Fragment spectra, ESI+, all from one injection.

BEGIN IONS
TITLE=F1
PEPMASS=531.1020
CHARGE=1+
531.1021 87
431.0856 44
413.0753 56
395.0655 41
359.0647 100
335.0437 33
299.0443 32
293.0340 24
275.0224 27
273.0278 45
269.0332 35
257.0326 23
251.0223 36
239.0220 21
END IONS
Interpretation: Tentative formulas, best first: C18H27O16S+ 0.12. Observed at 138 s.

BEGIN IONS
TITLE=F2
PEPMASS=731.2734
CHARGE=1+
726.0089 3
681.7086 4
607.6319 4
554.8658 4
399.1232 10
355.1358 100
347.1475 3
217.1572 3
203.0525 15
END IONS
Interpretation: Tentative formulas, best first: C31H48NaO18+ 0.26. Observed at 151 s.

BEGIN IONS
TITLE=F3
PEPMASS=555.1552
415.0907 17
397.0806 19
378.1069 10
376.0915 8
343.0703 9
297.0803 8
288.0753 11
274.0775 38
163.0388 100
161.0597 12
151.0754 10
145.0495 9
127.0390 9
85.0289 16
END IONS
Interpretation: Small ions: 85.0289 C4H5O2+. Observed at 222 s.

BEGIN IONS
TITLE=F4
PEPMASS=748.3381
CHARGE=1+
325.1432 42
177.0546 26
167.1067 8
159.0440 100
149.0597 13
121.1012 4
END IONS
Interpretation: Tentative formulas, best first: C34H54NO17+ 0.86. The first would be C34H50O17 as [M+NH4]+. Under C34H54NO17+: assigned ions: 325.1432 C20H21O4+, 177.0546 C10H9O3+, 167.1067 C10H15O2+, 159.0440 C10H7O2+, 149.0597 C9H9O2+. Observed at 269 s.

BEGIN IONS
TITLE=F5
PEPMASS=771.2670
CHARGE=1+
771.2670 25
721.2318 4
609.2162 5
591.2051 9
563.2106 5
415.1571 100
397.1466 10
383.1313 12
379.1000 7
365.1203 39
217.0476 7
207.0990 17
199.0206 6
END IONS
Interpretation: Best ion formula, uncertain: C33H48NaO19+. (p = 0.51). Observed at 278 s.
Assigned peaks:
- m/z 199.0206 C6H8NaO6+
- m/z 207.0990 C10H16NaO3+
- m/z 217.0476 C10H10NaO4+
- m/z 365.1203 C16H22NaO8+
- m/z 379.1000 C16H20NaO9+
- m/z 383.1313 C16H24NaO9+
- m/z 397.1466 C17H26NaO9+
- m/z 415.1571 C17H28NaO10+
- m/z 591.2051 C27H36NaO13+
- m/z 609.2162 C27H38NaO14+
- m/z 771.2670 C33H48NaO19+ precursor

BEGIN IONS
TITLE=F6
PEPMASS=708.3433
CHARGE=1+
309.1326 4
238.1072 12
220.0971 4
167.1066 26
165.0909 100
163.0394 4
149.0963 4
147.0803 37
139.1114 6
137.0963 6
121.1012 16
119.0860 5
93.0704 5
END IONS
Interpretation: Best ion formula, uncertain: C32H54NO16+. (p = 0.60). Observed at 299 s.
Assigned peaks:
- m/z 93.0704 C7H9+
- m/z 119.0860 C9H11+
- m/z 121.1012 C9H13+
- m/z 137.0963 C9H13O+
- m/z 139.1114 C9H15O+
- m/z 147.0803 C10H11O+
- m/z 165.0909 C10H13O2+
- m/z 167.1066 C10H15O2+
- m/z 238.1072 C12H16NO4+

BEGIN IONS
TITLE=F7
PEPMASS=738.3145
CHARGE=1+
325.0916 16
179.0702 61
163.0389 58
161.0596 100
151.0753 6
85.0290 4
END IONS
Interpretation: Tentative formulas, best first: C32H52NO18+ 0.16. Observed at 305 s.

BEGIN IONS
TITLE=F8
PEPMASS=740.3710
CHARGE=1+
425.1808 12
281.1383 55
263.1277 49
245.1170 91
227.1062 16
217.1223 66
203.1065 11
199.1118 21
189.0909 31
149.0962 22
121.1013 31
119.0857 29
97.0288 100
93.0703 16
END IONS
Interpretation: Small ions: 121.1013 C9H13+, 119.0857 C9H11+, 97.0288 C5H5O2+, 93.0703 C7H9+. Observed at 316 s.

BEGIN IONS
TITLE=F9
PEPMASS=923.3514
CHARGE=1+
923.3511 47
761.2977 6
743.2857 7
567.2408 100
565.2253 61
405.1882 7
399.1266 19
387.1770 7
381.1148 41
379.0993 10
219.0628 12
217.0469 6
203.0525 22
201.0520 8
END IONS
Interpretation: Best ion formula, uncertain: C42H60NaO21+. (p = 0.54). Observed at 317 s.
Assigned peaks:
- m/z 201.0520 C10H10NaO3+
- m/z 203.0525 C6H12NaO6+
- m/z 217.0469 C10H10NaO4+
- m/z 219.0628 C10H12NaO4+
- m/z 379.0993 C16H20NaO9+
- m/z 381.1148 C16H22NaO9+
- m/z 387.1770 C20H28NaO6+
- m/z 399.1266 C16H24NaO10+
- m/z 405.1882 C20H30NaO7+
- m/z 565.2253 C26H38NaO12+
- m/z 567.2408 C26H40NaO12+
- m/z 743.2857 C36H48NaO15+
- m/z 761.2977 C36H50NaO16+
- m/z 923.3511 C42H60NaO21+ precursor

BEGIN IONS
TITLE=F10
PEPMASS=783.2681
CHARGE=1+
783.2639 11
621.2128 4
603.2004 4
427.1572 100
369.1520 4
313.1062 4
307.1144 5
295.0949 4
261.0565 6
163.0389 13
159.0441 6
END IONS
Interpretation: Best ion formula, uncertain: C34H48NaO19+. (p = 0.77). Observed at 320 s.
Assigned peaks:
- m/z 159.0441 C10H7O2+
- m/z 163.0389 C9H7O3+
- m/z 307.1144 C14H20NaO6+
- m/z 369.1520 C16H26NaO8+
- m/z 427.1572 C18H28NaO10+
- m/z 783.2639 C34H48NaO19+ precursor

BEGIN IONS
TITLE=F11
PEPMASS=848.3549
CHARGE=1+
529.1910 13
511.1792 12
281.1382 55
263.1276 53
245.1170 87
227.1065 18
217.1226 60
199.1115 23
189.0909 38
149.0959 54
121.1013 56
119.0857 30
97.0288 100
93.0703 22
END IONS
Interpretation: Ion C38H58NO20+, likely [M+NH4]+ of C38H54O20; structure open. (p = 0.82). Observed at 327 s.
Assigned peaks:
- m/z 93.0703 C7H9+
- m/z 97.0288 C5H5O2+
- m/z 119.0857 C9H11+
- m/z 121.1013 C9H13+
- m/z 149.0959 C10H13O+
- m/z 189.0909 C12H13O2+
- m/z 199.1115 C14H15O+
- m/z 217.1226 C14H17O2+
- m/z 227.1065 C15H15O2+
- m/z 245.1170 C15H17O3+
- m/z 263.1276 C15H19O4+
- m/z 281.1382 C15H21O5+
- m/z 511.1792 C24H31O12+
- m/z 529.1910 C24H33O13+

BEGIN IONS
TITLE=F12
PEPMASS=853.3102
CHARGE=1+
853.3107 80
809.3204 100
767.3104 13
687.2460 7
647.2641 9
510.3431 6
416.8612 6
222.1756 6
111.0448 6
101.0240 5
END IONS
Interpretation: Best ion formula, uncertain: C38H54NaO20+. (p = 0.52). Observed at 327 s.
Assigned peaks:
- m/z 101.0240 C4H5O3+
- m/z 111.0448 C6H7O2+
- m/z 687.2460 C29H44NaO17+
- m/z 767.3104 C35H52NaO17+ (C3H2O3 lost)
- m/z 809.3204 C37H54NaO18+ (CO2 lost)
- m/z 853.3107 C38H54NaO20+ precursor

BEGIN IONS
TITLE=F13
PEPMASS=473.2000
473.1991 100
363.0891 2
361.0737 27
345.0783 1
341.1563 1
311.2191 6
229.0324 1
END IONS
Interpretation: Best ion formula, uncertain: C20H34NaO11+. (p = 0.57). Observed at 330 s.
Assigned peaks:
- m/z 229.0324 C7H10NaO7+
- m/z 311.2191 C16H32NaO4+
- m/z 341.1563 C15H26NaO7+
- m/z 361.0737 C12H18NaO11+
- m/z 363.0891 C12H20NaO11+
- m/z 473.1991 C20H34NaO11+ precursor

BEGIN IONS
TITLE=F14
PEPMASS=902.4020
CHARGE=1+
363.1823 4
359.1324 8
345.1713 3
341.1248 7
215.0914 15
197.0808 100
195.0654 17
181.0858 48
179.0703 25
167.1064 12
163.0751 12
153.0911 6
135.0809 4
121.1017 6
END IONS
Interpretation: Ion C42H64NO20+, likely [M+NH4]+ of C42H60O20; structure open. Likely class: Prenol lipids. (p = 0.83). Observed at 333 s.
Candidates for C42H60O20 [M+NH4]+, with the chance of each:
- C=C1C(O)CC2C(C(=O)OCC=C(C)CCC=C(C)COC(=O)C3=COC(OC4OC(CO)C(O)C(O)C4O)C4C3CCC4(C)O)=COC(OC3OC(CO)C(O)C(O)C3O)C12 0.08
- C=C1C(O)CC2C(C(=O)OCC(C)=CCCC(C)=CCOC(=O)C3=COC(OC4OC(CO)C(O)C(O)C4O)C4C3CCC4(C)O)=COC(OC3OC(CO)C(O)C(O)C3O)C12 0.07
- C=C1C(O)CC2C(C(=O)OCCC(C)=CCCC(C)=COC(=O)C3=COC(OC4OC(CO)C(O)C(O)C4O)C4C3CCC4(C)O)=COC(OC3OC(CO)C(O)C(O)C3O)C12 0.05
- none of these 0.80
Assigned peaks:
- m/z 121.1017 C9H13+
- m/z 153.0911 C9H13O2+
- m/z 163.0751 C10H11O2+
- m/z 167.1064 C10H15O2+
- m/z 179.0703 C10H11O3+
- m/z 181.0858 C10H13O3+
- m/z 195.0654 C10H11O4+
- m/z 197.0808 C10H13O4+
- m/z 215.0914 C10H15O5+
- m/z 341.1248 C16H21O8+
- m/z 359.1324 C16H23O9+
- m/z 363.1823 C20H27O6+

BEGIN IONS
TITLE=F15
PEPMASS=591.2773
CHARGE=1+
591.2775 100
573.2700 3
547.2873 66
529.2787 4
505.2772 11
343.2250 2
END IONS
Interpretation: Ion C29H44NaO11+, likely [M+Na]+ of C29H44O11; structure open. (p = 0.83). Observed at 339 s.
Assigned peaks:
- m/z 505.2772 C26H42NaO8+ (C3H2O3 lost)
- m/z 529.2787 C28H42NaO8+ (CH2O3 lost)
- m/z 547.2873 C28H44NaO9+ (CO2 lost)
- m/z 573.2700 C29H42NaO10+ (H2O lost)
- m/z 591.2775 C29H44NaO11+ precursor

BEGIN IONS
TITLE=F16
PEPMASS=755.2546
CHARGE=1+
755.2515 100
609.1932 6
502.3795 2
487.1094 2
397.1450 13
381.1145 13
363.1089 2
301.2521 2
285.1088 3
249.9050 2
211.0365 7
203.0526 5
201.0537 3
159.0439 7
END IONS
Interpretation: Best ion formula, uncertain: C36H44NaO16+. Another ion of the same compound would help confirm this. (p = 0.63). Observed at 340 s.
Assigned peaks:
- m/z 159.0439 C10H7O2+
- m/z 203.0526 C6H12NaO6+
- m/z 211.0365 C11H8NaO3+
- m/z 285.1088 C15H18NaO4+
- m/z 363.1089 C18H19O8+
- m/z 397.1450 C26H21O4+
- m/z 487.1094 C20H23O14+
- m/z 609.1932 C30H34NaO12+
- m/z 755.2515 C36H44NaO16+ precursor

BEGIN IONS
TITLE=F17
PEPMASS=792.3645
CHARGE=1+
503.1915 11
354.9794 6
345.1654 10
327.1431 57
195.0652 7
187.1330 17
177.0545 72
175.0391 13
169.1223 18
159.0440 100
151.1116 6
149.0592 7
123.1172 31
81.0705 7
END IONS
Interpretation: Ion C36H58NO18+, likely [M+NH4]+ of C36H54O18; structure open. Another ion of the same compound would help confirm this. (p = 0.86). Observed at 343 s.
Assigned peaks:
- m/z 81.0705 C6H9+
- m/z 123.1172 C9H15+
- m/z 149.0592 C9H9O2+
- m/z 151.1116 C10H15O+
- m/z 159.0440 C10H7O2+
- m/z 169.1223 C10H17O2+
- m/z 175.0391 C10H7O3+
- m/z 177.0545 C10H9O3+
- m/z 187.1330 C10H19O3+
- m/z 195.0652 C10H11O4+
- m/z 327.1431 C16H23O7+
- m/z 345.1654 C27H21+
- m/z 354.9794 C9H7O15+

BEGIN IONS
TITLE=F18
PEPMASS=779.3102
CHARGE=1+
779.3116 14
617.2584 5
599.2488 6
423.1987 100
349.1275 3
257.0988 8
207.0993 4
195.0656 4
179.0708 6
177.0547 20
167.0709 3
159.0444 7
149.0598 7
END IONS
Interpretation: Best ion formula, uncertain: C36H52NaO17+. Another ion of the same compound would help confirm this. (p = 0.86). Observed at 344 s.
Assigned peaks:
- m/z 149.0598 C9H9O2+
- m/z 159.0444 C10H7O2+
- m/z 177.0547 C10H9O3+
- m/z 179.0708 C10H11O3+
- m/z 207.0993 C10H16NaO3+
- m/z 257.0988 C10H18NaO6+
- m/z 423.1987 C20H32NaO8+
- m/z 599.2488 C30H40NaO11+
- m/z 617.2584 C30H42NaO12+
- m/z 779.3116 C36H52NaO17+ precursor

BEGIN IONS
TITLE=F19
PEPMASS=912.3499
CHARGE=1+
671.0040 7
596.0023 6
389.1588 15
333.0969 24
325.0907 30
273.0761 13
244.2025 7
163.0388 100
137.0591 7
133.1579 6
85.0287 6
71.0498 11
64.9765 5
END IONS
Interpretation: Small ions: 85.0287 C4H5O2+, 71.0498 C4H7O+. Observed at 350 s.

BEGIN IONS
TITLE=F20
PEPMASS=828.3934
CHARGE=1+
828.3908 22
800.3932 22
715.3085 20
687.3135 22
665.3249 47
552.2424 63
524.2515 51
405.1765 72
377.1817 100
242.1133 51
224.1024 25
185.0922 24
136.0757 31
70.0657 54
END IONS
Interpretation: Small ions: 70.0657 C4H8N+. Observed at 355 s.

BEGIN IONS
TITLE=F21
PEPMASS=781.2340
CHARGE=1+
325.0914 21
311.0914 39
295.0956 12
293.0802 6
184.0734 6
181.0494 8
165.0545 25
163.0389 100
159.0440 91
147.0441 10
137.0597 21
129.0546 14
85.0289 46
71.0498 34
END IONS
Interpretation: Small ions: 85.0289 C4H5O2+, 71.0498 C4H7O+. Observed at 356 s.

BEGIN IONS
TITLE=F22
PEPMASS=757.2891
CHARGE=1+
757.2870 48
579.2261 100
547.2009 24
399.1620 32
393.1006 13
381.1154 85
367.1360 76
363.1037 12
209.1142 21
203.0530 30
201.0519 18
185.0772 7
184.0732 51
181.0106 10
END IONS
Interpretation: Tentative formulas, best first: C33H50NaO18+ 0.45. Observed at 357 s.

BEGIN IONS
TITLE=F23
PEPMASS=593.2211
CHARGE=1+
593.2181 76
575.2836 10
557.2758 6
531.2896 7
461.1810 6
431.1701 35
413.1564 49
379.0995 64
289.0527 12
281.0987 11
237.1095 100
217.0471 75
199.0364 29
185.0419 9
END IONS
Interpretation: Best ion formula, uncertain: C27H38NaO13+. (p = 0.85). Observed at 366 s.
Assigned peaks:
- m/z 185.0419 C6H10NaO5+
- m/z 199.0364 C10H8NaO3+
- m/z 217.0471 C10H10NaO4+
- m/z 237.1095 C11H18NaO4+
- m/z 281.0987 C12H18NaO6+
- m/z 289.0527 C9H14NaO9+
- m/z 379.0995 C16H20NaO9+
- m/z 413.1564 C21H26NaO7+
- m/z 593.2181 C27H38NaO13+ precursor

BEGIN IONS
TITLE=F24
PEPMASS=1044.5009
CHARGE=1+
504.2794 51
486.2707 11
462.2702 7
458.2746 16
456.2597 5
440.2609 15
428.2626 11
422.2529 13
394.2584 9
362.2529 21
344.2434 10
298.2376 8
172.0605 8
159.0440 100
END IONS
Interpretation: Best ion formula, uncertain: C48H79NNaO22+. Another ion of the same compound would help confirm this. (p = 0.83). Observed at 367 s.
Assigned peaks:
- m/z 159.0440 C10H7O2+
- m/z 172.0605 C7H10NO4+
- m/z 298.2376 C17H32NO3+
- m/z 344.2434 C18H34NO5+
- m/z 362.2529 C18H36NO6+
- m/z 486.2707 C24H40NO9+

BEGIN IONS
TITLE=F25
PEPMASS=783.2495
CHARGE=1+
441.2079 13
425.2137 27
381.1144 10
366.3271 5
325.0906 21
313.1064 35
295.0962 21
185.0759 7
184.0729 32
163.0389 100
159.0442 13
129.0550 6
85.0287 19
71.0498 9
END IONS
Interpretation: Small ions: 129.0550 C6H9O3+, 85.0287 C4H5O2+, 71.0498 C4H7O+. Observed at 367 s.

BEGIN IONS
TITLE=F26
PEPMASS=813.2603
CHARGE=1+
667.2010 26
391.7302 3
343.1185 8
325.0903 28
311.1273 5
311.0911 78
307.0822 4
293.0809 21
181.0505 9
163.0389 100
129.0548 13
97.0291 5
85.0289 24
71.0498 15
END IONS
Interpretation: Ion C40H45O18+, likely [M+H]+ of C40H44O18; structure open. (p = 0.73). Observed at 368 s.
Assigned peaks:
- m/z 71.0498 C4H7O+
- m/z 85.0289 C4H5O2+
- m/z 97.0291 C5H5O2+
- m/z 129.0548 C6H9O3+
- m/z 163.0389 C9H7O3+
- m/z 181.0505 C9H9O4+
- m/z 293.0809 C18H13O4+
- m/z 311.0911 C18H15O5+
- m/z 311.1273 C19H19O4+
- m/z 343.1185 C19H19O6+
- m/z 667.2010 C34H35O14+

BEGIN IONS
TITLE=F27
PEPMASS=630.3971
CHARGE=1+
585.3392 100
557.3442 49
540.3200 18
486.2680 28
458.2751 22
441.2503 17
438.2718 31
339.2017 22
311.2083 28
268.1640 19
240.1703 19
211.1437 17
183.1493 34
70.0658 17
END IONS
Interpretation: Mass differences fit C2H7N to 585.3392. Small ions: 70.0658 C4H8N+. Observed at 377 s.

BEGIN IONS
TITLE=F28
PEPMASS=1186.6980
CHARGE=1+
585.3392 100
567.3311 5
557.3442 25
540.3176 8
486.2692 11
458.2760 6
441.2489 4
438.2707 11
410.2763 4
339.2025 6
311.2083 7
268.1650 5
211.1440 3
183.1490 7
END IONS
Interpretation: Ion formula C60H92N13O12+; adduct and structure open. Another ion of the same compound would help confirm this. Some main peaks are unassigned, so the spectrum may be mixed. Observed at 378 s.

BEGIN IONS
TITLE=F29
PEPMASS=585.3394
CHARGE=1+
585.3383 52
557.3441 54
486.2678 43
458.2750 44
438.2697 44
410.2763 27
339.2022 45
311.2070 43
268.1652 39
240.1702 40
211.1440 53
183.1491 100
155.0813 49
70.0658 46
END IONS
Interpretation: [M+H]+ of C30H44N6O6; a weak lead is CCC(C)C1NC(=O)C2CCCN2C(=O)CNC(=O)C(C)NC(=O)C(Cc2ccccc2)NC(=O)C(C(C)C)NC1=O or something close to it. Likely class: Carboxylic acids and derivatives. (p = 0.52). Observed at 379 s.
Candidates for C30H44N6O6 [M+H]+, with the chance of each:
- CCC(C)C1NC(=O)C2CCCN2C(=O)CNC(=O)C(C)NC(=O)C(Cc2ccccc2)NC(=O)C(C(C)C)NC1=O 0.14
- none of these 0.86
Assigned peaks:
- m/z 70.0658 C4H8N+
- m/z 155.0813 C7H11N2O2+
- m/z 183.1491 C10H19N2O+
- m/z 211.1440 C11H19N2O2+
- m/z 240.1702 C12H22N3O2+
- m/z 268.1652 C13H22N3O3+
- m/z 311.2070 C15H27N4O3+
- m/z 339.2022 C16H27N4O4+
- m/z 410.2763 C20H36N5O4+
- m/z 438.2697 C21H36N5O5+
- m/z 458.2750 C24H36N5O4+
- m/z 557.3441 C29H45N6O5+ (CO lost)
- m/z 585.3383 C30H45N6O6+ precursor

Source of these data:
Species: Rotheca myricoides
MS platform: Orbitrap Fusion
Study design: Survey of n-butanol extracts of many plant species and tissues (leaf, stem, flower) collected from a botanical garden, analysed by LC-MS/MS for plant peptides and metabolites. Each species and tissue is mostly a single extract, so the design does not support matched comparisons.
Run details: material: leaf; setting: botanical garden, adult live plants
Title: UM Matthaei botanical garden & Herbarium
Tags: Plant peptides
MassIVE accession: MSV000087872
